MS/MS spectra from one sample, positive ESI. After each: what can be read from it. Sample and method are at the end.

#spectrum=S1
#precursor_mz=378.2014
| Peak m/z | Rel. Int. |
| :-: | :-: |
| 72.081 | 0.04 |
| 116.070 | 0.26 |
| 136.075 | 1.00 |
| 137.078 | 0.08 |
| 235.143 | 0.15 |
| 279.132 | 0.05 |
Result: Likely Tyr-Val-Pro, CC(C)C(NC(=O)C(N)Cc1ccc(O)cc1)C(=O)N1CCCC1C(=O)O or a close isomer (C19H27N3O5, [M+H]+). Class: Carboxylic acids and derivatives. Confidence 0.78. RT 100 s.
Chance of each structure for C19H27N3O5 [M+H]+: Tyr-Val-Pro, CC(C)C(NC(=O)C(N)Cc1ccc(O)cc1)C(=O)N1CCCC1C(=O)O 0.78; none of these 0.22
Peaks: 72.081: C4H10N+; 116.070: C5H10NO2+; 136.075: C8H10NO+; 235.143: C13H19N2O2+ (C6H9NO3 lost); 279.132: C14H19N2O4+ (C5H9NO lost)

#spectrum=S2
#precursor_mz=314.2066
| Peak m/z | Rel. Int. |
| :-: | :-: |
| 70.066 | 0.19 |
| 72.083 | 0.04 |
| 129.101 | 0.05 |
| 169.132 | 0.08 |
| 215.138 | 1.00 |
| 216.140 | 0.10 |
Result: [M+H]+ of C15H27N3O4; a weak lead is Val-Pro-Val, CC(C)C(N)C(=O)N1CCCC1C(=O)NC(C(=O)O)C(C)C or something close to it. Confidence 0.55. RT 82 s.
Chance of each structure for C15H27N3O4 [M+H]+: Val-Pro-Val, CC(C)C(N)C(=O)N1CCCC1C(=O)NC(C(=O)O)C(C)C 0.55; none of these 0.45
Peaks: 70.066: C4H8N+; 129.101: C6H13N2O+ (C9H15NO3 lost); 169.132: C9H17N2O+ (C6H11NO3 lost); 215.138: C10H19N2O3+ (C5H9NO lost)

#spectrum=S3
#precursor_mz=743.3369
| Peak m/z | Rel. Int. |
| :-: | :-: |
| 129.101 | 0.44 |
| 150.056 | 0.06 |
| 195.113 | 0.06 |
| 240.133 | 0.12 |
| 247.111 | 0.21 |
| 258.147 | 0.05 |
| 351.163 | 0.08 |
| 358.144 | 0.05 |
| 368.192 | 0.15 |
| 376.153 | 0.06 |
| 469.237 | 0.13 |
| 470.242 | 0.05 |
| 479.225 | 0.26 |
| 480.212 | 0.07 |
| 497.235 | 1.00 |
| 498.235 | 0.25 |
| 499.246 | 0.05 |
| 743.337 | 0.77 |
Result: C31H51N8O11S+; most likely C31H50N8O11S as [M+H]+. No structure assigned. Class: Polypeptides. Confidence 0.87. RT 95 s.
Chance of each structure for C31H50N8O11S [M+H]+: CSCCC(NC(=O)C1CCCN1C(=O)C(CCC(=O)O)NC(=O)C(CCCCN)NC(=O)C(CCC(N)=O)NC(=O)C1CCC(=O)N1)C(=O)O (in silico) 0.17; none of these 0.83
Peaks: 129.101: C6H13N2O+; 240.133: C11H18N3O3+; 743.337: precursor

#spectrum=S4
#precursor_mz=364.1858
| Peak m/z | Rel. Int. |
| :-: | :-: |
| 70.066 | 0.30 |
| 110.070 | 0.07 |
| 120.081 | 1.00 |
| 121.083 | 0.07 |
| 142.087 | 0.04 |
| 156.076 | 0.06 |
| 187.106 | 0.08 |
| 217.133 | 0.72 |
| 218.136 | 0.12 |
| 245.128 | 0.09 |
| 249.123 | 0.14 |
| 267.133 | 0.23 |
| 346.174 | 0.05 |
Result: [M+H]+ of C18H25N3O5; a weak lead is Pro-Phe-Thr, CC(O)C(NC(=O)C(Cc1ccccc1)NC(=O)C1CCCN1)C(=O)O or something close to it. Confidence 0.51. RT 79 s.
Chance of each structure for C18H25N3O5 [M+H]+: Pro-Phe-Thr, CC(O)C(NC(=O)C(Cc1ccccc1)NC(=O)C1CCCN1)C(=O)O 0.38; none of these 0.62
Peaks: 70.066: C4H8N+; 110.070: C5H8N3+; 142.087: C7H12NO2+; 156.076: C6H10N3O2+; 187.106: C8H15N2O3+ (C10H11NO2 lost); 217.133: C13H17N2O+ (C5H9NO4 lost); 245.128: C14H17N2O2+ (C4H9NO3 lost); 249.123: C13H17N2O3+ (C5H9NO2 lost); 267.133: C13H19N2O4+ (C5H7NO lost); 346.174: C18H24N3O4+ (H2O lost)

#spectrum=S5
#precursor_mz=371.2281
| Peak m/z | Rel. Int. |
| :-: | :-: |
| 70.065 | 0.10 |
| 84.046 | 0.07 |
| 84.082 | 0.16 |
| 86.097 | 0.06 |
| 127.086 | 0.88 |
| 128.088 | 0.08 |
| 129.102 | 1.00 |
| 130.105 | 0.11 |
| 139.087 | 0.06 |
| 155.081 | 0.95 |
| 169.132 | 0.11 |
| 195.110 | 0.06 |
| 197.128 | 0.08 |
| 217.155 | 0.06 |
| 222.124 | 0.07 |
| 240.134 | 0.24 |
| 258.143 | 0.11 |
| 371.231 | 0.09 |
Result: The ion is C17H31N4O5+. A better scan would help confirm this. Confidence 0.94. RT 115 s.
Chance of each structure: Glu-Lys-Leu, CC(C)CC(NC(=O)C(CCCCN)NC(=O)C(N)CCC(=O)O)C(=O)O as [M+H-H2O]+ 0.04; CC(C)CC(NC(=O)C(CCCCN)NC(=O)C1CCC(=O)N1)C(=O)O as [M+H]+ (in silico) 0.03; Glu-Lys-Ile, CCC(C)C(NC(=O)C(CCCCN)NC(=O)C(N)CCC(=O)O)C(=O)O as [M+H-H2O]+ 0.03; none of these 0.90
Peaks: 70.065: C4H8N+; 84.082: C5H10N+; 86.097: C5H12N+; 127.086: C6H11N2O+; 129.102: C6H13N2O+; 139.087: C7H11N2O+; 155.081: C7H11N2O2+; 169.132: C9H17N2O+; 197.128: C10H17N2O2+ (C7H14N2O3 lost); 217.155: C10H21N2O3+ (C7H10N2O2 lost); 222.124: C11H16N3O2+ (C6H15NO3 lost); 240.134: C11H18N3O3+ (C6H13NO2 lost); 258.143: C11H20N3O4+ (C6H11NO lost); 371.231: precursor

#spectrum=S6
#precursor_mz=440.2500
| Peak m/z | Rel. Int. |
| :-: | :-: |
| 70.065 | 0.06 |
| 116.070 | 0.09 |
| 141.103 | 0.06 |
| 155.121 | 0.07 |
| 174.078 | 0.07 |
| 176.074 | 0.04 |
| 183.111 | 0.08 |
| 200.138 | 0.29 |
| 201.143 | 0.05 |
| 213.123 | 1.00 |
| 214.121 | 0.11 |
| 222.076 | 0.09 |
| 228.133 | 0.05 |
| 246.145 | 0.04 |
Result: C20H34N5O6+; most likely C20H33N5O6 as [M+H]+. No structure assigned. Confidence 0.81. RT 87 s.
Chance of each structure for C20H33N5O6 [M+H]+: CCC(C)C(NC(=O)C(N)CC(N)=O)C(=O)N1CCCC1C(=O)N1CCCC1C(=O)O (in silico) 0.13; none of these 0.87
Peaks: 70.065: C4H8N+; 116.070: C5H10NO2+; 174.078: C8H8N5+; 183.111: C9H15N2O2+; 200.138: C9H18N3O2+; 213.123: C10H17N2O3+; 214.121: C14H16NO+; 228.133: C10H18N3O3+; 246.145: C10H20N3O4+ (C10H14N2O2 lost)

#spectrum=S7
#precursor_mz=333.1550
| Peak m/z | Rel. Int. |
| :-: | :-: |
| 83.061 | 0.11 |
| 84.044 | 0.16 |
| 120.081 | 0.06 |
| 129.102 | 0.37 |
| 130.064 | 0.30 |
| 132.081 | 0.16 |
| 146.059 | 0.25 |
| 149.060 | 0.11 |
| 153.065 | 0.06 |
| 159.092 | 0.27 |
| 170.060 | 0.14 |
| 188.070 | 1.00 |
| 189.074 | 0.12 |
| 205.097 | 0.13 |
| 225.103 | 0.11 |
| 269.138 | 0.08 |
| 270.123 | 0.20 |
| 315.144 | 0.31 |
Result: [M+H]+ of C16H20N4O4; a weak lead is Glutaminyl-tryptophan, NC(=O)CCC(N)C(=O)NC(Cc1c[nH]c2ccccc12)C(=O)O or something close to it. Confidence 0.62. RT 99 s.
Chance of each structure for C16H20N4O4 [M+H]+: Glutaminyl-tryptophan, NC(=O)CCC(N)C(=O)NC(Cc1c[nH]c2ccccc12)C(=O)O 0.62; NC(=O)C(N)CCC(=O)NC(Cc1c[nH]c2ccccc12)C(=O)O 0.04; none of these 0.34
Peaks: 83.061: C4H7N2+; 84.044: C4H6NO+; 129.102: C6H13N2O+; 130.064: C9H8N+; 132.081: C9H10N+; 146.059: C9H8NO+ (C7H13N3O3 lost); 149.060: C9H9O2+ (C7H12N4O2 lost); 153.065: C7H9N2O2+ (C9H12N2O2 lost); 159.092: C10H11N2+ (C6H10N2O4 lost); 170.060: C11H8NO+ (C5H13N3O3 lost); 188.070: C11H10NO2+ (C5H11N3O2 lost); 205.097: C11H13N2O2+ (C5H8N2O2 lost); 225.103: C14H13N2O+ (C2H8N2O3 lost); 269.138: C15H17N4O+ (CH2O2 + H2O lost); 270.123: C15H16N3O2+ (CH5NO2 lost); 315.144: C16H19N4O3+ (H2O lost)

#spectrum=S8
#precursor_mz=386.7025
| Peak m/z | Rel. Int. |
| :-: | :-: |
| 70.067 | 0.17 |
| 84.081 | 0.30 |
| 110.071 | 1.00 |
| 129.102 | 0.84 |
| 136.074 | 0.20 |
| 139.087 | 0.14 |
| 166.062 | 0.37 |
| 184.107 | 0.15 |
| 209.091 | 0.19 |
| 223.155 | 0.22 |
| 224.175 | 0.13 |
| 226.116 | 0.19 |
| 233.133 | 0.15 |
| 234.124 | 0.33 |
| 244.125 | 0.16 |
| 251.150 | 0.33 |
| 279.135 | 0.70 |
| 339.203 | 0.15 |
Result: Small ions: 139.087 C7H11N2O+, 84.081 C5H10N+. No formula scored well. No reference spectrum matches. RT 92 s.

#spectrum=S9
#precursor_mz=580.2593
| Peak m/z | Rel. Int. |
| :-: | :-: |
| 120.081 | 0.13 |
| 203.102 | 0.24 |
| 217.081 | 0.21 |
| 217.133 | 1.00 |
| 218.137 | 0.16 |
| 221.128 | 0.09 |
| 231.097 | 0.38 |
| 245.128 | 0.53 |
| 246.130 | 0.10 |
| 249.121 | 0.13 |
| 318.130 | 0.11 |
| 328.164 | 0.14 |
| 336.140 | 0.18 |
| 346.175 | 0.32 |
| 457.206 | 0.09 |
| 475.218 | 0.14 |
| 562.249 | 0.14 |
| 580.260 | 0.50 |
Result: Losses from the precursor: H2O to 562.249. No formula scored well. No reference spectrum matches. RT 90 s.

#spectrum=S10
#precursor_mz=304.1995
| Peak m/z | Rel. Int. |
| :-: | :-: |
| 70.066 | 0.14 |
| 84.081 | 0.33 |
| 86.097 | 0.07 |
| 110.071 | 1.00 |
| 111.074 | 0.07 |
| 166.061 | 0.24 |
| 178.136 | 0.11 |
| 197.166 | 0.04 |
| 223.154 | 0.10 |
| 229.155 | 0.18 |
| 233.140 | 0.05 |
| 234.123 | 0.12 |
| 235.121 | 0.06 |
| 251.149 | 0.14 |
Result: Small ions: 86.097 C5H12N+, 84.081 C5H10N+, 70.066 C4H8N+. No formula scored well. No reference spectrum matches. RT 90 s.

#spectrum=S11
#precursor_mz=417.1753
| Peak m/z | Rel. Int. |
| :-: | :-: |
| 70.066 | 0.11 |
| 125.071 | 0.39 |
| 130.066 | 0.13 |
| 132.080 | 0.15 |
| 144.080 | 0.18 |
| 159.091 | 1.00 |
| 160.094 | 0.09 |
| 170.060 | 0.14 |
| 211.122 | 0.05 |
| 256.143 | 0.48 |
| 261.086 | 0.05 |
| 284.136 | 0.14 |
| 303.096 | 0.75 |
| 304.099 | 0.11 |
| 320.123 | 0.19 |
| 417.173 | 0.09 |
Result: Likely O=C(O)CC(NC(=O)C(Cc1c[nH]c2ccccc12)NC(=O)C1CCCN1)C(=O)O or a close isomer (C20H24N4O6, [M+H]+). Confidence 0.75. RT 106 s.
Chance of each structure for C20H24N4O6 [M+H]+: O=C(O)CC(NC(=O)C(Cc1c[nH]c2ccccc12)NC(=O)C1CCCN1)C(=O)O 0.75; none of these 0.25
Peaks: 70.066: C4H8N+; 125.071: C6H9N2O+; 130.066: C9H8N+; 132.080: C9H10N+; 144.080: C10H10N+; 159.091: C10H11N2+; 170.060: C11H8NO+; 211.122: C14H15N2+; 256.143: C15H18N3O+ (C5H7NO5 lost); 261.086: C13H13N2O4+ (C7H12N2O2 lost); 284.136: C13H20N2O5+•; 303.096: C15H15N2O5+ (C5H10N2O lost); 320.123: C15H18N3O5+ (C5H7NO lost); 417.173: precursor

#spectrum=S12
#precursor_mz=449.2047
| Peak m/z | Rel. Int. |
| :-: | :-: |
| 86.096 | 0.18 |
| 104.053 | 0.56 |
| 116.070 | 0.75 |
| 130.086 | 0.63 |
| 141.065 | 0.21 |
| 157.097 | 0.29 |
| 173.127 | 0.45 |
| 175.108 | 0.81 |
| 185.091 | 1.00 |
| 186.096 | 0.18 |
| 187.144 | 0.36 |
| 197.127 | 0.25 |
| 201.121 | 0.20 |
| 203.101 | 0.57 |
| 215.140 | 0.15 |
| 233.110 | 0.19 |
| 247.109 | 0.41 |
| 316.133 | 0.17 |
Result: [M+H]+ of C18H32N4O7S; a weak lead is CSCCC(NC(=O)C(NC(=O)C(N)C(C)O)C(C)O)C(=O)N1CCCC1C(=O)O or something close to it. Confidence 0.56. RT 113 s.
Chance of each structure for C18H32N4O7S [M+H]+: CSCCC(NC(=O)C(NC(=O)C(N)C(C)O)C(C)O)C(=O)N1CCCC1C(=O)O 0.56; none of these 0.44
Peaks: 86.096: C5H12N+; 104.053: C4H10NS+; 116.070: C5H10NO2+; 130.086: C6H12NO2+; 141.065: C6H9N2O2+; 157.097: C7H13N2O2+; 173.127: C8H17N2O2+; 175.108: C7H15N2O3+; 185.091: C8H13N2O3+; 187.144: C9H19N2O2+; 197.127: C10H17N2O2+; 201.121: C9H17N2O3+; 203.101: C8H15N2O4+; 215.140: C13H17N3+•; 233.110: C13H17N2S+; 247.109: C10H19N2O3S+; 316.133: C13H22N3O4S+ (C5H11NO3 lost)

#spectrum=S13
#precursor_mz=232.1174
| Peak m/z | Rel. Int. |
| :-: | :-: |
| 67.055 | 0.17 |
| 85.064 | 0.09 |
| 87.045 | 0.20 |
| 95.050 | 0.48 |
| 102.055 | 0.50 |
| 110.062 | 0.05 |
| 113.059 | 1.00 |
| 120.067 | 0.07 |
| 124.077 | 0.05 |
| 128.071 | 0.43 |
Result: C10H18NO5+; most likely C10H17NO5 as [M+H]+. No structure assigned. Confidence 0.86. RT 108 s.
Chance of each structure for C10H17NO5 [M+H]+: CC(=CC(=O)N(O)CCCC(=O)O)CCO (in silico) 0.18; none of these 0.82
Peaks: 67.055: C5H7+ (C5H11NO5 lost); 85.064: C5H9O+ (C5H9NO4 lost); 87.045: C4H7O2+ (C6H11NO3 lost); 95.050: C6H7O+ (C4H11NO4 lost); 102.055: C4H8NO2+ (C6H10O3 lost); 113.059: C6H9O2+ (C4H9NO3 lost); 128.071: C6H10NO2+ (C4H8O3 lost)

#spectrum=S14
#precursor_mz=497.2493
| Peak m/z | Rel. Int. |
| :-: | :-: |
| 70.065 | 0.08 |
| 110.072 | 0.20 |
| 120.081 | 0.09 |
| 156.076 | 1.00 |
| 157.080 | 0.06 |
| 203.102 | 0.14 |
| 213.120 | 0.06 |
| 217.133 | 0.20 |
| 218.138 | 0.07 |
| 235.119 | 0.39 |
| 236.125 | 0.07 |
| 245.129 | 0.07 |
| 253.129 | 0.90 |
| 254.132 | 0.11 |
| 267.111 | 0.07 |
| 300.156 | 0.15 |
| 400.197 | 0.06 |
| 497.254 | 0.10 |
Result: Small ions: 70.065 C4H8N+. No formula scored well. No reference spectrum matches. RT 86 s.

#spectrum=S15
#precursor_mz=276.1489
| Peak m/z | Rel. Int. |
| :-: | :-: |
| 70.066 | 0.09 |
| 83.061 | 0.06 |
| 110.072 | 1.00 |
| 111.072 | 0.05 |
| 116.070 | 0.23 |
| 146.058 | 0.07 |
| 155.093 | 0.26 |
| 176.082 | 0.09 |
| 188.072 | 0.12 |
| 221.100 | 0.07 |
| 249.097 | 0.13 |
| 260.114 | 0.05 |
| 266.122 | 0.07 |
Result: Small ions: 83.061 C4H7N2+. No formula scored well. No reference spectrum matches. RT 101 s.

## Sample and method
Source given for the study: food metagenome
MS platform: maXis
Run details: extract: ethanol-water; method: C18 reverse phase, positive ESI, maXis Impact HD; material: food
Project: GFOP - Food - Plate1-26;28
